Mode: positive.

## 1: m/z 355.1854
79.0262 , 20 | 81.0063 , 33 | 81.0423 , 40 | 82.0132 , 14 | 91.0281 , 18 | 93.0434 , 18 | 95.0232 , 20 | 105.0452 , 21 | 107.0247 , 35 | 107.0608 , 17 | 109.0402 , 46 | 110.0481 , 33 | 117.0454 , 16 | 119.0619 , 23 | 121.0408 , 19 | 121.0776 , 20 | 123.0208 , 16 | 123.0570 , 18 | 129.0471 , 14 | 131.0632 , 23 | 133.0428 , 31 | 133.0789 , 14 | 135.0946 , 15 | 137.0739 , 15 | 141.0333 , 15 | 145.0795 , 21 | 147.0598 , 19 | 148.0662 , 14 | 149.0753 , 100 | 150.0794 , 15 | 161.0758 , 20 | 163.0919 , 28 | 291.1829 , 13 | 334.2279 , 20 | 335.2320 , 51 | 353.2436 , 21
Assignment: Fragments with one fitting formula: 107.0608 C6H7N2+, 95.0232 C4H3N2O+. It comes off at 3.8 min.

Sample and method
Source: Cantharellus cascadensis
Instrument: impact HD
Study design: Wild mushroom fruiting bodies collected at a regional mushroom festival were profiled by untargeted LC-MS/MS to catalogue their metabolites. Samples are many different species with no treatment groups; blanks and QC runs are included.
Extract: methanol
Material: mushroom fruiting body tissue
Setting: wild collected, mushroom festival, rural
Study: Mount Pisgah Mushrooms 2019 Samples
Repository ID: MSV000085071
